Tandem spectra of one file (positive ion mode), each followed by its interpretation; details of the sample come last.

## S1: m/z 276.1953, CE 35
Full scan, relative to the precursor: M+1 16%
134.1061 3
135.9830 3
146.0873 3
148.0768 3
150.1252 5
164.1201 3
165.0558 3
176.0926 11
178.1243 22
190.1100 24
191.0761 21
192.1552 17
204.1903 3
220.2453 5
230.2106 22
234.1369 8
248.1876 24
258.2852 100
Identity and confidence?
Ion formula probably C17H26NO2+. Some main peaks are unassigned, so the spectrum may be mixed. Observed at 80.6 min.

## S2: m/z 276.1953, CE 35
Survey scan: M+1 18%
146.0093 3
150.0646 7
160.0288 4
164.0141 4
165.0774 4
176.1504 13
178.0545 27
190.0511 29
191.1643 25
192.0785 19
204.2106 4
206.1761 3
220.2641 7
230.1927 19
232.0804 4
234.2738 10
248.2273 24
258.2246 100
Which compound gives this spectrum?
Ion formula probably C17H26NO2+. Some main peaks are unassigned, so the spectrum may be mixed. Observed at 80.6 min.

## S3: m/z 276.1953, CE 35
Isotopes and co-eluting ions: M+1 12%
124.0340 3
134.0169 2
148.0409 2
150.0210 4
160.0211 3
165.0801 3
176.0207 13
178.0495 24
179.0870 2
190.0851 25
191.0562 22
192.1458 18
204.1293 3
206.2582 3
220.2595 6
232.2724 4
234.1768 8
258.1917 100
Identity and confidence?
Ion formula probably C17H26NO2+. This scan alone may not settle the call. Some main peaks are unassigned, so the spectrum may be mixed. Observed at 80.6 min.

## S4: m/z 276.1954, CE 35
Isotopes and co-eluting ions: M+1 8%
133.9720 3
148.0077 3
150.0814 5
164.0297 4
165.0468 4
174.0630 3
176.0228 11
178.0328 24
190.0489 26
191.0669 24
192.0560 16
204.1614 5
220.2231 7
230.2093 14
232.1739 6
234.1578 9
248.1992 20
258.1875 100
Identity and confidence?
Ion formula probably C17H26NO2+. This scan alone may not settle the call. Observed at 80.7 min.

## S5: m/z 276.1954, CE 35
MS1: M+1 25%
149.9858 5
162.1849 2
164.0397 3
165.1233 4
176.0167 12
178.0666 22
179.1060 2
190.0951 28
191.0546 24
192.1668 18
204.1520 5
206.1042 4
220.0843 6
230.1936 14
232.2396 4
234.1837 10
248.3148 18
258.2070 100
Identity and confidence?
Ion formula probably C17H26NO2+. Some main peaks are unassigned, so the spectrum may be mixed. Observed at 80.7 min.

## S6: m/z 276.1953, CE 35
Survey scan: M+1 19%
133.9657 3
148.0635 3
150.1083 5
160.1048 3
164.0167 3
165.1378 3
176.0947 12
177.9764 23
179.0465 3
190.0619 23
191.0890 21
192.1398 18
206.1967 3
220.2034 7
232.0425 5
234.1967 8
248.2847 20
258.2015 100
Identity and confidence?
Ion formula probably C17H26NO2+. Some main peaks are unassigned, so the spectrum may be mixed. Observed at 80.7 min.

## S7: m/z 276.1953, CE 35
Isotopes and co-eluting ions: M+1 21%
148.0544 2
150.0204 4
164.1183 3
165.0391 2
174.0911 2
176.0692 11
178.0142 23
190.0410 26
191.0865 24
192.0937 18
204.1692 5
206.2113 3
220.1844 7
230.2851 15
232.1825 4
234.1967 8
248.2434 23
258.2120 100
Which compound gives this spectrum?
Ion formula probably C17H26NO2+. This scan alone may not settle the call. Some main peaks are unassigned, so the spectrum may be mixed. Observed at 80.8 min.

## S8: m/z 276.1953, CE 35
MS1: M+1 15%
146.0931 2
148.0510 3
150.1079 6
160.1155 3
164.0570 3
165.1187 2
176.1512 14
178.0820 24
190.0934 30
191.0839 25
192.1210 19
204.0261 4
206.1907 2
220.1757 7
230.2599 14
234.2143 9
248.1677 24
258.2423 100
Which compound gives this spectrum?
Ion formula probably C17H26NO2+. Some main peaks are unassigned, so the spectrum may be mixed. Observed at 80.8 min.

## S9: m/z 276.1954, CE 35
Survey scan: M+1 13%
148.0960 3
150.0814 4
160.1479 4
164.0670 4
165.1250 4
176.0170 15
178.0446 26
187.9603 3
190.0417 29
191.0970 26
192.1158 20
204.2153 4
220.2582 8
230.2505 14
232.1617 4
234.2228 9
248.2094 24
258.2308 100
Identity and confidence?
Ion formula probably C17H26NO2+. This scan alone may not settle the call. Some main peaks are unassigned, so the spectrum may be mixed. Observed at 80.9 min.

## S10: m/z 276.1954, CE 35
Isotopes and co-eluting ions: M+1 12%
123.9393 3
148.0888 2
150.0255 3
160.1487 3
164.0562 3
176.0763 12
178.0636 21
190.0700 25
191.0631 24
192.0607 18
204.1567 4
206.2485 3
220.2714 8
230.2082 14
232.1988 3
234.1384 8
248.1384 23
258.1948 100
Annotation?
Ion formula probably C17H26NO2+. This scan alone may not settle the call. Some main peaks are unassigned, so the spectrum may be mixed. Observed at 80.9 min.

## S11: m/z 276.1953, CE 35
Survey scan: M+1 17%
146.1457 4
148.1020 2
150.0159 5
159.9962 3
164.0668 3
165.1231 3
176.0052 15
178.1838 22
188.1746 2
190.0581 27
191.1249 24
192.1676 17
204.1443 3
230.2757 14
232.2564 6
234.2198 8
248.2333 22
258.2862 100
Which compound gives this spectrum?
Ion formula probably C17H26NO2+. This scan alone may not settle the call. Some main peaks are unassigned, so the spectrum may be mixed. Observed at 80.9 min.

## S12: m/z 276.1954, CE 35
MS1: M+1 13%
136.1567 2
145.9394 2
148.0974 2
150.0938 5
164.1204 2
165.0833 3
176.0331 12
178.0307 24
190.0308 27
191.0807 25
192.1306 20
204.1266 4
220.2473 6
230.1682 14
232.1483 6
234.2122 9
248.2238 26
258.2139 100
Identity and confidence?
Ion formula probably C17H26NO2+. This scan alone may not settle the call. Some main peaks are unassigned, so the spectrum may be mixed. Observed at 81.0 min.

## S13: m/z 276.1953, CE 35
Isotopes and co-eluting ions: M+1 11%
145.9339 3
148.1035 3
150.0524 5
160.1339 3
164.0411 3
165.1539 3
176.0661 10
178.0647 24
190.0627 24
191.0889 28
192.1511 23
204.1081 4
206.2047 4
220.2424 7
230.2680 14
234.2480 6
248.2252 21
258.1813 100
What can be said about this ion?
Ion formula probably C17H26NO2+. Observed at 81.0 min.

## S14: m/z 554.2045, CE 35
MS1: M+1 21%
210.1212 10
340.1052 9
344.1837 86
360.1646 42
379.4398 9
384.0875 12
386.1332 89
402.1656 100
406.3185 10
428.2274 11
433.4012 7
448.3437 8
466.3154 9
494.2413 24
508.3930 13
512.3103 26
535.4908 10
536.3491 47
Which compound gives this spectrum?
Formula: undetermined. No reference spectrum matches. Observed at 81.1 min.

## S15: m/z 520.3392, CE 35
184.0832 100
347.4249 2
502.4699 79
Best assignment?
Ion formula probably C26H51NO7P+. This scan alone may not settle the call. The spectrum may be mixed. Observed at 81.2 min.

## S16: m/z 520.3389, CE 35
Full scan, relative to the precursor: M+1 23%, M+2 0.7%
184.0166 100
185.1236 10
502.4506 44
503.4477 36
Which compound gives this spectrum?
Ion formula probably C26H51NO7P+. Observed at 81.3 min.
Peaks: 184.0166 = C7H7NO3P+

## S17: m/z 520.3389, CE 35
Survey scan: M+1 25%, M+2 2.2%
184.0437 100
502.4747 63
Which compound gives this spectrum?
Ion formula probably C26H51NO7P+. This scan alone may not settle the call. Observed at 81.3 min.

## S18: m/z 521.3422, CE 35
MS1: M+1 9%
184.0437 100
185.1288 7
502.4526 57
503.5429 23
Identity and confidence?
Ion formula probably C26H51NO7P+. The selected precursor is its M+1 isotope peak. Observed at 81.3 min.

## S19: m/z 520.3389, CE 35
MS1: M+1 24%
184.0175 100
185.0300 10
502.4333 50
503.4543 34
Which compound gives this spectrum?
Ion formula probably C26H51NO7P+. This scan alone may not settle the call. Observed at 81.3 min.

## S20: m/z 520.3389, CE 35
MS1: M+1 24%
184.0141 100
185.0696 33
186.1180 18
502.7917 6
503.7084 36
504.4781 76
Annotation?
Ion formula probably C26H51NO7P+. This scan alone may not settle the call. Observed at 81.3 min.

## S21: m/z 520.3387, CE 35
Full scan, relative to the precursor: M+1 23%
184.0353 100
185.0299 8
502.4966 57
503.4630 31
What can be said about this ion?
Ion formula probably C26H51NO7P+. This scan alone may not settle the call. Observed at 81.3 min.

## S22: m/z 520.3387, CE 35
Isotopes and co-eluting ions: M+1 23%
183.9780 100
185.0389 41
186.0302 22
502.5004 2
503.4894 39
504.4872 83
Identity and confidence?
Ion formula probably C26H51NO7P+. This scan alone may not settle the call. Observed at 81.4 min.

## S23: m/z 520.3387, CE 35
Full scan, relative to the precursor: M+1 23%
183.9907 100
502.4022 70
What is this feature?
Ion formula probably C26H51NO7P+. This scan alone may not settle the call. Observed at 81.4 min.

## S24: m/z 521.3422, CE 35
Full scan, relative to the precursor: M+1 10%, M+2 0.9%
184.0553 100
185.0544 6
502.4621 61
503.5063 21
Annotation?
Ion formula probably C26H51NO7P+. The selected precursor is its M+1 isotope peak. Observed at 81.4 min.

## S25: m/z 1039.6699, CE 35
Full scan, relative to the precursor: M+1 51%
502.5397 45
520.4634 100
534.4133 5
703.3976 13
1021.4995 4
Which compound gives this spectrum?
Ion formula probably C52H101N2O14P2+. Another ion of the same compound would help confirm this. Some main peaks are unassigned, so the spectrum may be mixed. Observed at 81.4 min.

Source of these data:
Listed for the study as a whole: Petroselinum crispum, blank sample
Mass spectrometer: LTQ-FT (Thermo Fisher Scientific)
Sample metadata: tissue: root; treatment: cultivation shelf grown; cultivar: Paramount; organism: Petroselinum crispum
Title: LC-MS analysis of parsley
